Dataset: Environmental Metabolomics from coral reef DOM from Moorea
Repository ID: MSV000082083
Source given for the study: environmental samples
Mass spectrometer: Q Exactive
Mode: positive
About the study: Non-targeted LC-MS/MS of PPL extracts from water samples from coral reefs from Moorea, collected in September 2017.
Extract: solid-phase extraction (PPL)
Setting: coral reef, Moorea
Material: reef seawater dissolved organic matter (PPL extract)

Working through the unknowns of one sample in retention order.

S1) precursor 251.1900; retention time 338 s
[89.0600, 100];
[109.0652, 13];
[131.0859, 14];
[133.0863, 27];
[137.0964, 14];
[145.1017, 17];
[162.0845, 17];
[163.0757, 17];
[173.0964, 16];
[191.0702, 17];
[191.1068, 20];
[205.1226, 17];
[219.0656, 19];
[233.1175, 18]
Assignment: No confident match or formula.

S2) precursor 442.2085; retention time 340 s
[169.0500, 64] "C8H9O4+";
[301.1438, 43] "C18H21O4+";
[329.1389, 67] "C19H21O5+";
[343.1554, 46] "C20H23O5+ (CH9NO4 lost)";
[347.1494, 66] "C19H23O6+ (C2H9NO3 lost)";
[357.1341, 45] "C20H21O6+ (CH11NO3 lost)";
[361.1277, 47] "C19H21O7+ (C2H11NO2 lost)";
[361.1658, 71] "C20H25O6+ (CH7NO3 lost)";
[375.1450, 71] "C20H23O7+ (CH9NO2 lost)";
[389.1623, 73];
[393.1621, 46];
[407.1322, 65];
[407.1776, 100];
[425.1898, 53]
Assignment: Ion C21H32NO9+, likely [M+NH4]+ of C21H28O9; structure open.

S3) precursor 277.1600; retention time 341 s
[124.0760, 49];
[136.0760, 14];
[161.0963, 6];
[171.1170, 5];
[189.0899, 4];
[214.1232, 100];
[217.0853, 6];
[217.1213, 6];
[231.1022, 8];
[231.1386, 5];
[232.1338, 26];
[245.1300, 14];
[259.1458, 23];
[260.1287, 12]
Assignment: No confident match or formula.

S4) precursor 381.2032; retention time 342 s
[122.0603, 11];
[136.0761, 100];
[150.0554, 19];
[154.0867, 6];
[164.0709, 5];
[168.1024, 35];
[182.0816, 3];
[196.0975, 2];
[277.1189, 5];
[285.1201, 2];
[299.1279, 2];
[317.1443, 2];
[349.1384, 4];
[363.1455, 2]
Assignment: Small ions: 168.1024 C9H14NO2+, 154.0867 C8H12NO2+, 136.0761 C8H10NO+, 122.0603 C7H8NO+. Candidate ion formulas, none certain: C19H29N2O6+ 0.36.

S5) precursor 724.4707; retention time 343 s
[81.0702, 11] "C6H9+";
[87.0444, 20] "C4H7O2+";
[89.0600, 100] "C4H9O2+";
[99.0808, 19] "C6H11O+";
[113.0965, 3];
[131.0704, 5] "C6H11O3+";
[133.0862, 73] "C6H13O3+";
[143.1068, 8] "C8H15O2+";
[177.1128, 16] "C8H17O4+";
[187.1334, 7] "C10H19O3+";
[221.1385, 3];
[283.1750, 4];
[304.1585, 6];
[707.4428, 4]
Assignment: Tentative composition C32H70NO16+.
Chance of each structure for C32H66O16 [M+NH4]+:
- OCCOCCOCCOCCOCCOCCOCCOCCCCOCCOCCOCCOCCOCCOCCOCCO (in silico) (11%)
- CCOCCOCCOCCOCCOCCOCCOCCOCCOCCOCCOCCOCCOCCOCCOCCO (4%)
- not listed (85%)

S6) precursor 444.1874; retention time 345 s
[281.1146, 84];
[289.1080, 63];
[303.1238, 77] "C17H19O5+";
[331.1179, 80] "C18H19O6+";
[331.1554, 63] "C19H23O5+";
[349.1283, 86] "C18H21O7+ (C2H9NO3 lost)";
[363.1451, 74] "C19H23O7+ (CH7NO3 lost)";
[377.1201, 69];
[377.1657, 58];
[391.1326, 77];
[391.1840, 61] "C17H29NO9+•";
[395.1296, 96];
[409.1422, 100];
[409.1893, 56]
Assignment: Composition C20H30NO10+; not identified further. A better scan would help confirm this.

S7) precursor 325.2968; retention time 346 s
[81.0702, 4] "C6H9+";
[95.0857, 4] "C7H11+";
[102.0916, 5] "C5H12NO+";
[137.1327, 2];
[154.1236, 2];
[154.1594, 29] "C10H20N+";
[177.1392, 2];
[179.1546, 10] "C11H19N2+";
[196.1813, 7] "C11H22N3+";
[224.2127, 1];
[238.2171, 44] "C15H28NO+ (C3H9N3 lost)";
[255.2436, 4] "C15H31N2O+ (C3H6N2 lost)";
[280.2387, 57] "C16H30N3O+ (C2H7N lost)";
[325.2968, 100] "C18H37N4O+ precursor"
Assignment: Ion C18H37N4O+, likely [M+H]+ of C18H36N4O; structure open.

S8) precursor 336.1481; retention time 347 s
[91.0544, 21] "C7H7+";
[105.0701, 7] "C8H9+";
[117.0700, 5] "C9H9+";
[119.0857, 6] "C9H11+";
[126.0222, 16] "C2H8NO3S+";
[133.1014, 100] "C10H13+";
[143.0858, 8] "C11H11+";
[151.1120, 24] "C10H15O+";
[161.0964, 31] "C11H13O+";
[179.1069, 28] "C11H15O2+";
[197.1175, 7] "C11H17O3+";
[229.1440, 5] "C12H21O4+";
[286.1109, 7] "C13H20NO4S+ (CH6O2 lost)";
[304.1212, 17] "C13H22NO5S+ (CH4O lost)"
Assignment: Ion C14H26NO6S+, likely [M+H]+ of C14H25NO6S; structure open.
